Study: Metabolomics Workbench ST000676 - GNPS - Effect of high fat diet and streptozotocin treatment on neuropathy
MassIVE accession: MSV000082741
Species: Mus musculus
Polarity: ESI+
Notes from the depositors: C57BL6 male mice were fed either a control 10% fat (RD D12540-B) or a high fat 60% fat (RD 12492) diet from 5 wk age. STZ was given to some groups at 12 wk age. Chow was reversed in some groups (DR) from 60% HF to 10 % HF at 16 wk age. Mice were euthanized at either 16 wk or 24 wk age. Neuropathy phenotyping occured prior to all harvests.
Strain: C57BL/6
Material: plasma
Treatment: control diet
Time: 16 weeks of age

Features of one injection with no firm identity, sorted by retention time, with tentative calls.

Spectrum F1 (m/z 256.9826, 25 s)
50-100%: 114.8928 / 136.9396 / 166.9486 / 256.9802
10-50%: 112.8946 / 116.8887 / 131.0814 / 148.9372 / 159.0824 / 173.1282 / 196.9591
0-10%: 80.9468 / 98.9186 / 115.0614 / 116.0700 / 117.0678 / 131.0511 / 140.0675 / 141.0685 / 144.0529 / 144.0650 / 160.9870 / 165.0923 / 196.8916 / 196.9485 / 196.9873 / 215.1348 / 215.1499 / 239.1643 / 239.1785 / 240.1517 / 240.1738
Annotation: Likely inorganic or metal-containing ion.

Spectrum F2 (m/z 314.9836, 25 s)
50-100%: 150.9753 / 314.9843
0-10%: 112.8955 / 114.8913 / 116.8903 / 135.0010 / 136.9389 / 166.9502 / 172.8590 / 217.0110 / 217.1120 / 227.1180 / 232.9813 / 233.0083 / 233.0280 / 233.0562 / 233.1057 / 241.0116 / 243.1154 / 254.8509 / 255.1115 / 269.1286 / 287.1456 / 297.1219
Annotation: Likely inorganic or metal-containing ion.

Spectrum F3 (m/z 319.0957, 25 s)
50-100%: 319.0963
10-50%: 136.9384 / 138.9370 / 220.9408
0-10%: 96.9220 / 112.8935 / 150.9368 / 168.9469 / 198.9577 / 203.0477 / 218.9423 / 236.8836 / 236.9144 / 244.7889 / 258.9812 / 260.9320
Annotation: Composition C15H20KO5+; not identified further. This ion alone may not settle the call.

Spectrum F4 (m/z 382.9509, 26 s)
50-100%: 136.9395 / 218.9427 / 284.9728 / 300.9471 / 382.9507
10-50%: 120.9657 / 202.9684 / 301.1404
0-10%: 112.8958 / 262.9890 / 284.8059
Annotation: Likely inorganic or metal-containing ion.

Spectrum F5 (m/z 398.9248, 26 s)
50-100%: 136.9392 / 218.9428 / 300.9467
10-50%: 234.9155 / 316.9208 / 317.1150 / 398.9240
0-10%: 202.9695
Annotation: Likely inorganic or metal-containing ion.

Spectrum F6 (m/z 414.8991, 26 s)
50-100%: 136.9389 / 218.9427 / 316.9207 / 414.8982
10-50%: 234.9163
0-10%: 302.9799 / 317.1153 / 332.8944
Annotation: Likely inorganic or metal-containing ion.

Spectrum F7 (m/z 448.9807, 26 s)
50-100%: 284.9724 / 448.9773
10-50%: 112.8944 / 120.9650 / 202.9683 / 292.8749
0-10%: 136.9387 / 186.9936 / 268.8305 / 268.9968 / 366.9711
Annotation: Likely inorganic or metal-containing ion.

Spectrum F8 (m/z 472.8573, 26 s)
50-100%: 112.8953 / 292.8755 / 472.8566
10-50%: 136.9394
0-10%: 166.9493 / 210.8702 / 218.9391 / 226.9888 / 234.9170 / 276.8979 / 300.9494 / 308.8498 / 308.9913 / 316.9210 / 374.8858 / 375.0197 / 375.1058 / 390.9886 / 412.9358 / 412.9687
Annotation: Likely inorganic or metal-containing ion.

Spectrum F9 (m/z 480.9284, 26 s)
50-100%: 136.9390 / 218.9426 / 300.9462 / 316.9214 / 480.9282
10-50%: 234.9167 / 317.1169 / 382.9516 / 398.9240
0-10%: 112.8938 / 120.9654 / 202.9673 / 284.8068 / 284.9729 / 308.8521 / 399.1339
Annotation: Likely inorganic or metal-containing ion.

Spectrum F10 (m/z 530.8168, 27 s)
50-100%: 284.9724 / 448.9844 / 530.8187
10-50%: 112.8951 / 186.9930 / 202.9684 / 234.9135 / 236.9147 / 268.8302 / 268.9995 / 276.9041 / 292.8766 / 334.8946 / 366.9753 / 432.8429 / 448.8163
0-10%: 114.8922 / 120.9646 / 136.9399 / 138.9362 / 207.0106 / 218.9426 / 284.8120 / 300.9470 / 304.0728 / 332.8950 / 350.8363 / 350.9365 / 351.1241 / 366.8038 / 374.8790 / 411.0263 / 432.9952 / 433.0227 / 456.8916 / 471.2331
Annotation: Likely inorganic or metal-containing ion.

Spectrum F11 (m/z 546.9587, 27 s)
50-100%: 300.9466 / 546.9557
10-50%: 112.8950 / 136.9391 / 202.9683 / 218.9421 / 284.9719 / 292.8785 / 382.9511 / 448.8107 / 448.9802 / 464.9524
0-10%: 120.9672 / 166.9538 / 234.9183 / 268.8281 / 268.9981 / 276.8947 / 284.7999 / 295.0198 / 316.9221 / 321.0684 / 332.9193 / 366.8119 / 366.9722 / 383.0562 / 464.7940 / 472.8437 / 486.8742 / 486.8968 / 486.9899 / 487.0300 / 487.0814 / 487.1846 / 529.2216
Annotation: Likely inorganic or metal-containing ion.

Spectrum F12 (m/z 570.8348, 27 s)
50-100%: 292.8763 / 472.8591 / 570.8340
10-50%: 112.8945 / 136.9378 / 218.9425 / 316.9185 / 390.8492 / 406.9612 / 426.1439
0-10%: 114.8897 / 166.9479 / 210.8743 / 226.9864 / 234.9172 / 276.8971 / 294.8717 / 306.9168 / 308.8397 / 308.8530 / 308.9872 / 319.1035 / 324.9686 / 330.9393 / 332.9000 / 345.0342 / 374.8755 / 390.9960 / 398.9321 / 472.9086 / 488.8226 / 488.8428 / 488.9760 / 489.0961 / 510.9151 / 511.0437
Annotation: Likely inorganic or metal-containing ion.

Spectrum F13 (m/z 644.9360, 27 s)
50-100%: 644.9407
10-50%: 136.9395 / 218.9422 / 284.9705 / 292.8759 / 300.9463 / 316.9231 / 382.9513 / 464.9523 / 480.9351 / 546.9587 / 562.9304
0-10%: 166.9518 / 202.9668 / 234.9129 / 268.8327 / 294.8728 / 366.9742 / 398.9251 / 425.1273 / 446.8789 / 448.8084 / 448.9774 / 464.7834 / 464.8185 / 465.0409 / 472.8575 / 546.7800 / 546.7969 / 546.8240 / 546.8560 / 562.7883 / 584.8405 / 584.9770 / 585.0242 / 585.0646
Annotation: Likely inorganic or metal-containing ion.

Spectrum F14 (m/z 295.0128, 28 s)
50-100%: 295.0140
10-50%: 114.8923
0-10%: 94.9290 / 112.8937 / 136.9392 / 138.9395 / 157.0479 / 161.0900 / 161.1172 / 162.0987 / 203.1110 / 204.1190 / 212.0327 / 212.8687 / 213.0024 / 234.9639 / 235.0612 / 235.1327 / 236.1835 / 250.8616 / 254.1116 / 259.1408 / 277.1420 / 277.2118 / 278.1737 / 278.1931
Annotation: Likely inorganic or metal-containing ion.

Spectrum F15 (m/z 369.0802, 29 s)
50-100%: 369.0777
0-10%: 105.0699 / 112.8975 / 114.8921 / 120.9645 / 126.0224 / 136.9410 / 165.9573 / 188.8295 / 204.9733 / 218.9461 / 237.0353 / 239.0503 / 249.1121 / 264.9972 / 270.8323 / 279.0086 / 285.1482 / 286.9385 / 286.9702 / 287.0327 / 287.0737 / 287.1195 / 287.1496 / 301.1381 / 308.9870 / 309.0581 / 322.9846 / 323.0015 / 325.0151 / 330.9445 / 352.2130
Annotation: Assigned ions: 279.0086 C10H8NaO8+, 237.0353 C9H10NaO6+, 105.0699 C8H9+. Ion formula probably C14H18NaO10+.

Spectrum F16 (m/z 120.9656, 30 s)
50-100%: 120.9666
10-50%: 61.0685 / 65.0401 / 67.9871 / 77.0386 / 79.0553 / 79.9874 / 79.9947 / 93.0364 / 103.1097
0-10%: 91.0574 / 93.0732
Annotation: Unassigned.
